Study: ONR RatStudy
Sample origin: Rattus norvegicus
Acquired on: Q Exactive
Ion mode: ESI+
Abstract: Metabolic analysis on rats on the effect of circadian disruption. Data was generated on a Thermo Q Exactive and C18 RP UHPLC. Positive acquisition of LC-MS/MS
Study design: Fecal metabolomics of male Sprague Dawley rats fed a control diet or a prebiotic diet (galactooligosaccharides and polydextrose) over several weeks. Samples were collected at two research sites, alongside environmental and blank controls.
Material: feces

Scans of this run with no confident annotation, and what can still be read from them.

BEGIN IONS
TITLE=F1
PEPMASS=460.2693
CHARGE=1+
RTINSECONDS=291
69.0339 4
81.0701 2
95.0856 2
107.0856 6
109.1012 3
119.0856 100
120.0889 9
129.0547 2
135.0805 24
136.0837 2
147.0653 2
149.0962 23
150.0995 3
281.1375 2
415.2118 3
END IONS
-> C26H38NO6+; most likely C26H34O6 as [M+NH4]+. No structure assigned. A better scan would help confirm this.
Peaks: 149.0962: C10H13O+; 135.0805: C9H11O+; 119.0856: C9H11+; 107.0856: C8H11+

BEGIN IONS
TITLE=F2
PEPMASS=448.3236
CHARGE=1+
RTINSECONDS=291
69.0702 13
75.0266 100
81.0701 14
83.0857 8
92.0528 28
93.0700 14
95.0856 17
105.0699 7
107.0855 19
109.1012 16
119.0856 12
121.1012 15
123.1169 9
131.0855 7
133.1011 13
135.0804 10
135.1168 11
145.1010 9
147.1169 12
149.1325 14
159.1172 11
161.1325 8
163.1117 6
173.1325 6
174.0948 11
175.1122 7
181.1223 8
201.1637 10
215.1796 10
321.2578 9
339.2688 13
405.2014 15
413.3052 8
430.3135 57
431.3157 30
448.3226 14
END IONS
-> Precursor loses H2O to 430.3135. Candidate ion formulas, none certain: C27H46NO2S+ (89% of fragment height). If right, neutral C27H45NO2S, [M+H]+. If C27H46NO2S+: main product ions: 430.3135 C27H44NOS+, 339.2688 C24H35O+, 321.2578 C24H33+, 215.1796 C16H23+, 201.1637 C15H21+, 181.1223 C11H17O2+, 175.1122 C12H15O+, 174.0948 C8H16NOS+, 173.1325 C13H17+, 163.1117 C11H15O+, 161.1325 C12H17+, 159.1172 C12H15+, 149.1325 C11H17+, 147.1169 C11H15+, 145.1010 C11H13+, 135.1168 C10H15+, 135.0804 C9H11O+, 133.1011 C10H13+, 131.0855 C10H11+, 123.1169 C9H15+, 119.0856 C9H11+, 109.1012 C8H13+, 107.0855 C8H11+, 105.0699 C8H9+, 95.0856 C7H11+, 93.0700 C7H9+, 92.0528 C3H10NS+, 83.0857 C6H11+, 81.0701 C6H9+, 75.0266 C3H7S+, 69.0702 C5H9+. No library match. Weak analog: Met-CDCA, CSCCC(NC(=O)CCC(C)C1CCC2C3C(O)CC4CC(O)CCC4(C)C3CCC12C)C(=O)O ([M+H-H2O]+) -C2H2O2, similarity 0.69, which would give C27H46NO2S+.

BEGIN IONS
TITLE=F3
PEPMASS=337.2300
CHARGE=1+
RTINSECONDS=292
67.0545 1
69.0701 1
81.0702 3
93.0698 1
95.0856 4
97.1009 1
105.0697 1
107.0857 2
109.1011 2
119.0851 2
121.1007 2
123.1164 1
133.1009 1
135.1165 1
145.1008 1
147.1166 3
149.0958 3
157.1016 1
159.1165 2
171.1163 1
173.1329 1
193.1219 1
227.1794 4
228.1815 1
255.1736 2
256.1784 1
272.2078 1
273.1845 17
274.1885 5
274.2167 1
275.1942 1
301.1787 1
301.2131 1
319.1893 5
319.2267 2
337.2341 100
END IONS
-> By mass alone: 173.1329 C13H17+, 159.1165 C12H15+, 147.1166 C11H15+, 145.1008 C11H13+, 135.1165 C10H15+, 133.1009 C10H13+, 119.0851 C9H11+, 109.1011 C8H13+, 107.0857 C8H11+, 105.0697 C8H9+, 95.0856 C7H11+, 93.0698 C7H9+, 81.0702 C6H9+. No formula scored well. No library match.

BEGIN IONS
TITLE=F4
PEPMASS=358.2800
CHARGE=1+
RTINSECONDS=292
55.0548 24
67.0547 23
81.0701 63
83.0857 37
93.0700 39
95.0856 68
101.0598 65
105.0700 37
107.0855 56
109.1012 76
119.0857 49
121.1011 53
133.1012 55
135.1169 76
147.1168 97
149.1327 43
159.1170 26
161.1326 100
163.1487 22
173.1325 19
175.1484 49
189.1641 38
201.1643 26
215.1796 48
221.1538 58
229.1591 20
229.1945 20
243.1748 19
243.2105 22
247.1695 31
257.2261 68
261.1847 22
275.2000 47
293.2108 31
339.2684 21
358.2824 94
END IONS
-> By mass alone: 149.1327 C11H17+, 147.1168 C11H15+, 135.1169 C10H15+, 133.1012 C10H13+, 119.0857 C9H11+, 109.1012 C8H13+, 107.0855 C8H11+, 105.0700 C8H9+, 95.0856 C7H11+, 93.0700 C7H9+, 83.0857 C6H11+, 81.0701 C6H9+, 67.0547 C5H7+, 55.0548 C4H7+. No formula scored well. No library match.

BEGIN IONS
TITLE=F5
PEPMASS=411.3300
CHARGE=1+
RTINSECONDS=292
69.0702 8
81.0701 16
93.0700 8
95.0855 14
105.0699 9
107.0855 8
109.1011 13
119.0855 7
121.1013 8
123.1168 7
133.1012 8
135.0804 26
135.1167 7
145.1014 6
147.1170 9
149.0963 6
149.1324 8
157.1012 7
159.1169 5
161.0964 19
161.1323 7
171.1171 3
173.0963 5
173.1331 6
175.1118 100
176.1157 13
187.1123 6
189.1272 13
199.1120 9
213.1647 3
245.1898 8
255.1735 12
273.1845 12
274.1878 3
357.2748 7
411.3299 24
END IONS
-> By mass alone: 173.1331 C13H17+, 161.1323 C12H17+, 159.1169 C12H15+, 157.1012 C12H13+, 149.1324 C11H17+, 147.1170 C11H15+, 145.1014 C11H13+, 135.1167 C10H15+, 133.1012 C10H13+, 123.1168 C9H15+, 119.0855 C9H11+, 109.1011 C8H13+, 107.0855 C8H11+, 105.0699 C8H9+, 95.0855 C7H11+, 93.0700 C7H9+, 81.0701 C6H9+, 69.0702 C5H9+. No formula scored well. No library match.

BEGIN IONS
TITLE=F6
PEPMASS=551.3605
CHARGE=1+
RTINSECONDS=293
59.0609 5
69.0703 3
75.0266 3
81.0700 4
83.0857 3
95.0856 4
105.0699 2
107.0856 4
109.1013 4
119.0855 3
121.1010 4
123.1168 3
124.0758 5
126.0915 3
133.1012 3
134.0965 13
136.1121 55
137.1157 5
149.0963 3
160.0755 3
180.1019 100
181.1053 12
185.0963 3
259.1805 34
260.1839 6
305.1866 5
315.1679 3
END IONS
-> By mass alone: 136.1121 C9H14N+, 134.0965 C9H12N+. No formula scored well. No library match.

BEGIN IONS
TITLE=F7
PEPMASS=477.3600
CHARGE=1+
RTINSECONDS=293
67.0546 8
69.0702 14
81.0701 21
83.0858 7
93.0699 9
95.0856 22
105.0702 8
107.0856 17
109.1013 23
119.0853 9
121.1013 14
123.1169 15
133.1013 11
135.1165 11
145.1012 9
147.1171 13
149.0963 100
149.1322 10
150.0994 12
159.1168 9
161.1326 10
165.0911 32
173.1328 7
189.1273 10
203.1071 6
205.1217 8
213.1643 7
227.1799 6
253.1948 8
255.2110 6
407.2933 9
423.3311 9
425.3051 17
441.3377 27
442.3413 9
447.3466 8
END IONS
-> Tentative composition C29H49O5+. Another ion of the same compound would help confirm this.
Peaks: 447.3466: C28H47O4+; 441.3377: C29H45O3+; 425.3051: C28H41O3+; 407.2933: C28H39O2+; 255.2110: C19H27+; 253.1948: C19H25+; 227.1799: C17H23+; 213.1643: C16H21+; 205.1217: C13H17O2+; 203.1071: C13H15O2+; 189.1273: C13H17O+; 173.1328: C13H17+; 165.0911: C10H13O2+; 161.1326: C12H17+; 159.1168: C12H15+; 149.1322: C11H17+; 149.0963: C10H13O+; 147.1171: C11H15+; 145.1012: C11H13+; 135.1165: C10H15+; 133.1013: C10H13+; 123.1169: C9H15+; 119.0853: C9H11+; 109.1013: C8H13+; 107.0856: C8H11+; 105.0702: C8H9+; 95.0856: C7H11+; 93.0699: C7H9+; 83.0858: C6H11+; 81.0701: C6H9+; 69.0702: C5H9+; 67.0546: C5H7+

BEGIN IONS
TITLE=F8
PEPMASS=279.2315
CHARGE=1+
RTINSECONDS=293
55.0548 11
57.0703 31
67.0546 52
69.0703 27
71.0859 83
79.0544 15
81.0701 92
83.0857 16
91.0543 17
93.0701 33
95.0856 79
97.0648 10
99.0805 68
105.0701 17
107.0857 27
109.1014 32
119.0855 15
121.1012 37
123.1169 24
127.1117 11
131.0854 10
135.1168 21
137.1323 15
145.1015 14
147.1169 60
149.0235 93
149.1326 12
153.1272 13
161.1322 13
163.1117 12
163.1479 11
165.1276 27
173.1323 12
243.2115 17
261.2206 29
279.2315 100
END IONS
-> The ion is C18H31O2+.
Peaks: 279.2315: C18H31O2+ precursor; 261.2206: C18H29O+; 243.2115: C18H27+; 165.1276: C11H17O+; 163.1479: C12H19+; 163.1117: C11H15O+; 161.1322: C12H17+; 153.1272: C10H17O+; 149.1326: C11H17+; 147.1169: C11H15+; 145.1015: C11H13+; 137.1323: C10H17+; 135.1168: C10H15+; 131.0854: C10H11+; 127.1117: C8H15O+; 123.1169: C9H15+; 119.0855: C9H11+; 109.1014: C8H13+; 107.0857: C8H11+; 105.0701: C8H9+; 99.0805: C6H11O+; 97.0648: C6H9O+; 95.0856: C7H11+; 93.0701: C7H9+; 91.0543: C7H7+; 83.0857: C6H11+; 81.0701: C6H9+; 79.0544: C6H7+; 71.0859: C5H11+; 69.0703: C5H9+; 67.0546: C5H7+; 57.0703: C4H9+; 55.0548: C4H7+

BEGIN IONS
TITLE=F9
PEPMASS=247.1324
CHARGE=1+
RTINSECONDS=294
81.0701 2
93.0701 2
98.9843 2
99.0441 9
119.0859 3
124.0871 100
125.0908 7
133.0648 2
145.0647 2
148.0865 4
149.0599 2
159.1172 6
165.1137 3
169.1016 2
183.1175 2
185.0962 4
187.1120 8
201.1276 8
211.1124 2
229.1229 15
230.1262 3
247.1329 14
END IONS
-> The ion is C15H19O3+. A better scan would help confirm this.

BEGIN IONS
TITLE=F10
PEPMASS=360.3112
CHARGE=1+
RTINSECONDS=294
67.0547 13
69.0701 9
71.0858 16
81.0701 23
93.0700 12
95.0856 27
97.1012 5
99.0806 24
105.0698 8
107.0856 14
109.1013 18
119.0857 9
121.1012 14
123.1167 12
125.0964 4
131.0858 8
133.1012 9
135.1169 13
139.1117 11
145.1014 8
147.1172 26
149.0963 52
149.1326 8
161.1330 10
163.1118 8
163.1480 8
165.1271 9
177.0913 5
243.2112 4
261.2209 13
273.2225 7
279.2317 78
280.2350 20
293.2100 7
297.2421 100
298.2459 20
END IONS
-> C20H42NO4+; most likely C20H38O4 as [M+NH4]+. No structure assigned.
Peaks: 297.2421: C18H33O3+; 279.2317: C18H31O2+; 261.2209: C18H29O+; 243.2112: C18H27+; 165.1271: C11H17O+; 163.1480: C12H19+; 163.1118: C11H15O+; 161.1330: C12H17+; 149.1326: C11H17+; 149.0963: C10H13O+; 147.1172: C11H15+; 145.1014: C11H13+; 139.1117: C9H15O+; 135.1169: C10H15+; 133.1012: C10H13+; 131.0858: C10H11+; 125.0964: C8H13O+; 123.1167: C9H15+; 119.0857: C9H11+; 109.1013: C8H13+; 107.0856: C8H11+; 105.0698: C8H9+; 99.0806: C6H11O+; 97.1012: C7H13+; 95.0856: C7H11+; 93.0700: C7H9+; 81.0701: C6H9+; 71.0858: C5H11+; 69.0701: C5H9+; 67.0547: C5H7+

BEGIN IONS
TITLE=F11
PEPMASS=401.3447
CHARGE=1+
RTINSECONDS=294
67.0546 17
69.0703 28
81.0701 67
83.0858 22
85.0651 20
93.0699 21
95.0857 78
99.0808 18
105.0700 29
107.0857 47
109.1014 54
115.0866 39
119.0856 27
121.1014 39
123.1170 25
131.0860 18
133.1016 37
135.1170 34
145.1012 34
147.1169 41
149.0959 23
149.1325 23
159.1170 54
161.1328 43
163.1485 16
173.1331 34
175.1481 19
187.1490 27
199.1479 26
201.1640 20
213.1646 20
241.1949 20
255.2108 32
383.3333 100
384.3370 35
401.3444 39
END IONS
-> C27H45O2+; most likely C27H44O2 as [M+H]+. No structure assigned. A better scan would help confirm this.
Structure candidates for C27H44O2 [M+H]+, most likely first: Calcidiol, C=C1CCC(O)CC1=CC=C1CCCC2(C)C1CCC2C(C)CCCC(C)(C)O, p=30%; cholesta-5,7-dien-3beta,25-diol, CC(CCCC(C)(C)O)C1CCC2C3=CC=C4CC(O)CCC4(C)C3CCC21C, p=9%; cholesta-5,7-dien-3beta,24S-diol, CC(C)C(O)CCC(C)C1CCC2C3=CC=C4CC(O)CCC4(C)C3CCC21C, p=9%; 25-epoxycholesterol, CC(CCC1OC1(C)C)C1CCC2C3CC=C4CC(O)CCC4(C)C3CCC12C, p=4%; CC(CCCC1(C)CO1)C1CCC2C3CC=C4CC(O)CCC4(C)C3CCC12C, p=4%; none of these, p=44%
Peaks: 401.3444: C27H45O2+ precursor; 383.3333: C27H43O+; 255.2108: C19H27+; 241.1949: C18H25+; 213.1646: C16H21+; 201.1640: C15H21+; 199.1479: C15H19+; 187.1490: C14H19+; 175.1481: C13H19+; 173.1331: C13H17+; 163.1485: C12H19+; 161.1328: C12H17+; 159.1170: C12H15+; 149.1325: C11H17+; 149.0959: C10H13O+; 147.1169: C11H15+; 145.1012: C11H13+; 135.1170: C10H15+; 133.1016: C10H13+; 131.0860: C10H11+; 123.1170: C9H15+; 119.0856: C9H11+; 109.1014: C8H13+; 107.0857: C8H11+; 105.0700: C8H9+; 99.0808: C6H11O+; 95.0857: C7H11+; 93.0699: C7H9+; 85.0651: C5H9O+; 83.0858: C6H11+; 81.0701: C6H9+; 69.0703: C5H9+; 67.0546: C5H7+

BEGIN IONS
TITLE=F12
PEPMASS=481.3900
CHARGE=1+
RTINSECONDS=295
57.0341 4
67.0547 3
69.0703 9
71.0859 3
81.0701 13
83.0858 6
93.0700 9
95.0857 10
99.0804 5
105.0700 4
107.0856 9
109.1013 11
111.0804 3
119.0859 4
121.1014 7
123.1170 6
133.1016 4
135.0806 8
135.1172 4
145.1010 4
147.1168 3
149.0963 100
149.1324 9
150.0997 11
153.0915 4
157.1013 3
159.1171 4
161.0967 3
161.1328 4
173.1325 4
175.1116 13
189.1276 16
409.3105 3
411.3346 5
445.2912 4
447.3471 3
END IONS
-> Tentative composition C29H53O5+. Another ion of the same compound would help confirm this.
Peaks: 189.1276: C13H17O+; 175.1116: C12H15O+; 173.1325: C13H17+; 159.1171: C12H15+; 149.1324: C11H17+; 149.0963: C10H13O+; 145.1010: C11H13+; 135.1172: C10H15+; 135.0806: C9H11O+; 133.1016: C10H13+; 123.1170: C9H15+; 119.0859: C9H11+; 109.1013: C8H13+; 107.0856: C8H11+; 99.0804: C6H11O+; 95.0857: C7H11+; 93.0700: C7H9+; 83.0858: C6H11+; 81.0701: C6H9+; 69.0703: C5H9+

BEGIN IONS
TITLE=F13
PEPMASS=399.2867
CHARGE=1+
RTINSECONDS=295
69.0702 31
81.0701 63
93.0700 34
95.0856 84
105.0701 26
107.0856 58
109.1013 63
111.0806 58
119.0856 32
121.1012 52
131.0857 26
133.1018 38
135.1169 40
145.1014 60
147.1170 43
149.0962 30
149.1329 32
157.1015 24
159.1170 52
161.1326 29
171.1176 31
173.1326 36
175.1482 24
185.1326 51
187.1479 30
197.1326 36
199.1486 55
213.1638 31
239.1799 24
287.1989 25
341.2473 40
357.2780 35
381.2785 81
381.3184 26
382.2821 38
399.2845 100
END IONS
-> Precursor loses H2O to 381.2785, C2H2O to 357.2780. Candidate ion formulas, none certain: C26H39O3+ (96% of fragment height); C24H40NaO3+ (100% of fragment height). If C26H39O3+: fragment formulas: 381.2785 C26H37O2+, 357.2780 C24H37O2+, 341.2473 C23H33O2+, 287.1989 C19H27O2+, 239.1799 C18H23+, 213.1638 C16H21+, 199.1486 C15H19+, 197.1326 C15H17+, 187.1479 C14H19+, 185.1326 C14H17+, 175.1482 C13H19+, 173.1326 C13H17+, 171.1176 C13H15+, 161.1326 C12H17+, 159.1170 C12H15+, 157.1015 C12H13+, 149.1329 C11H17+, 149.0962 C10H13O+, 147.1170 C11H15+, 145.1014 C11H13+, 135.1169 C10H15+, 133.1018 C10H13+, 131.0857 C10H11+, 119.0856 C9H11+, 111.0806 C7H11O+, 109.1013 C8H13+, 107.0856 C8H11+, 105.0701 C8H9+, 95.0856 C7H11+, 93.0700 C7H9+, 81.0701 C6H9+, 69.0702 C5H9+. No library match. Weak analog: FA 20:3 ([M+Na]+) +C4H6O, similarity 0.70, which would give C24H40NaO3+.

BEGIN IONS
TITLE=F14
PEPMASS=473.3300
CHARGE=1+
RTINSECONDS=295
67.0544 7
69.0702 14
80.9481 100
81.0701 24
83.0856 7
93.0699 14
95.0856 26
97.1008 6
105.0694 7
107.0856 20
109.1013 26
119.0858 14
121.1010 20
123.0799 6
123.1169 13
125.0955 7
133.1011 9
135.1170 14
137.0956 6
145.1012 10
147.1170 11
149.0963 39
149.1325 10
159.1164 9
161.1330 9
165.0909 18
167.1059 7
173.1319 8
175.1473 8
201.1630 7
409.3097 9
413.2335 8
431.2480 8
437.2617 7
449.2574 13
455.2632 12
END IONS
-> C29H45O5+; most likely C29H44O5 as [M+H]+. No structure assigned. A better scan would help confirm this.
Peaks: 409.3097: C28H41O2+; 201.1630: C15H21+; 175.1473: C13H19+; 173.1319: C13H17+; 167.1059: C10H15O2+; 165.0909: C10H13O2+; 161.1330: C12H17+; 159.1164: C12H15+; 149.1325: C11H17+; 149.0963: C10H13O+; 147.1170: C11H15+; 145.1012: C11H13+; 137.0956: C9H13O+; 135.1170: C10H15+; 133.1011: C10H13+; 125.0955: C8H13O+; 123.1169: C9H15+; 123.0799: C8H11O+; 119.0858: C9H11+; 109.1013: C8H13+; 107.0856: C8H11+; 105.0694: C8H9+; 97.1008: C7H13+; 95.0856: C7H11+; 93.0699: C7H9+; 83.0856: C6H11+; 81.0701: C6H9+; 69.0702: C5H9+; 67.0544: C5H7+

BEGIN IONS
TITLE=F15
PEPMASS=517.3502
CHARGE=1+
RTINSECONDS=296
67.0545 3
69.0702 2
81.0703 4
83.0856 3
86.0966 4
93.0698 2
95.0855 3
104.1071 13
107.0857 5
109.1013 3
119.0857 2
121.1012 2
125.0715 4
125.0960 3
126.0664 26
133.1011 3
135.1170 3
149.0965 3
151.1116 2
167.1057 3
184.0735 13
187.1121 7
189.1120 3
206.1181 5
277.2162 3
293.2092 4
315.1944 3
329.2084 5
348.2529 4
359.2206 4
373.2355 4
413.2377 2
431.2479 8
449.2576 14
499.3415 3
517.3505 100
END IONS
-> Precursor loses H2O to 499.3415. By mass alone: 135.1170 C10H15+, 133.1011 C10H13+, 125.0715 C6H9N2O+, 119.0857 C9H11+, 109.1013 C8H13+, 107.0857 C8H11+, 104.1071 C5H14NO+, 95.0855 C7H11+, 93.0698 C7H9+, 86.0966 C5H12N+, 83.0856 C6H11+, 81.0703 C6H9+, 69.0702 C5H9+, 67.0545 C5H7+. No formula scored well. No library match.
